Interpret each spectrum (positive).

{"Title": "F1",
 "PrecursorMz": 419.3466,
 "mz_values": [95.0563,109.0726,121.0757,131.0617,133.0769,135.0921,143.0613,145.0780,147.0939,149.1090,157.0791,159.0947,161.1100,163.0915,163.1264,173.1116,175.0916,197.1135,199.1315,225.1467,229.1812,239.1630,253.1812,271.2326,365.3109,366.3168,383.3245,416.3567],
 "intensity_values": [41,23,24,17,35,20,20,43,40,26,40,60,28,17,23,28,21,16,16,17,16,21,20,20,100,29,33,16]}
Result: Precursor loses 2 H2O to 383.3245. Small ions: 135.0921 C8H11N2+, 121.0757 C7H9N2+. No confident formula. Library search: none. Retention 6.7 min.

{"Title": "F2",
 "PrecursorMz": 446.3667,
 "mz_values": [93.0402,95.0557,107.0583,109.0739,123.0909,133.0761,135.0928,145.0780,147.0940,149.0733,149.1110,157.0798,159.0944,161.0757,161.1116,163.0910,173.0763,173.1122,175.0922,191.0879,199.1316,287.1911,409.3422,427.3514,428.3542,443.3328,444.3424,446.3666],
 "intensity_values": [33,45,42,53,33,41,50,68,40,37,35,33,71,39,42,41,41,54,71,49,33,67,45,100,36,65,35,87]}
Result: Small ions: 133.0761 C8H9N2+. No confident formula. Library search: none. Retention 5.6 min.

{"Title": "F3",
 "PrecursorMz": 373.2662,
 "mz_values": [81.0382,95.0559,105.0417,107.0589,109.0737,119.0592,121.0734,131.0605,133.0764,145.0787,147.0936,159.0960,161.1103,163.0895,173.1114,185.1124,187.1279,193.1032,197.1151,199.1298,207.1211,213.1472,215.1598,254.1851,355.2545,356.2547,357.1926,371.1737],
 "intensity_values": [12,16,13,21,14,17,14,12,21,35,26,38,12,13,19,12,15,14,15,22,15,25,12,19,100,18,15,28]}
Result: Precursor loses H2O to 355.2545. Small ions: 133.0764 C8H9N2+, 131.0605 C8H7N2+. No confident formula. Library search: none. Retention 3.9 min.

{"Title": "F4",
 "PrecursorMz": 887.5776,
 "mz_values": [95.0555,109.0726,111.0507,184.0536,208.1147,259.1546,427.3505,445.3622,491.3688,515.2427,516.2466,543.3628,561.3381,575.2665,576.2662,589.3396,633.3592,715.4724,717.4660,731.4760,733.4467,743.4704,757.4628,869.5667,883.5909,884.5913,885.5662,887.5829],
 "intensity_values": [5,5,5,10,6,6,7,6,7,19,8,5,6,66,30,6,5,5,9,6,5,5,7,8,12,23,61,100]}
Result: Precursor loses H2O to 869.5667. No confident formula. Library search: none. Retention 6.5 min.

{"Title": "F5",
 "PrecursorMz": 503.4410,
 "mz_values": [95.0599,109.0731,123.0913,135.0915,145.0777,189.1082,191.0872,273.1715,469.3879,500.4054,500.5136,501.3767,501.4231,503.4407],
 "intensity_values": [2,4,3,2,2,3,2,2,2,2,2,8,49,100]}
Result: Small ions: 135.0915 C8H11N2+, 123.0913 C7H11N2+. No confident formula. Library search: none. Retention 7.3 min.

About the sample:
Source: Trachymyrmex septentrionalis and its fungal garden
Mass spectrometer: impact HD
Latitude and longitude as deposited: 39.72 N, 74.69 W
Extract: dichloromethane:methanol 2:1
Chamber: top
Material: fungus garden
Dataset: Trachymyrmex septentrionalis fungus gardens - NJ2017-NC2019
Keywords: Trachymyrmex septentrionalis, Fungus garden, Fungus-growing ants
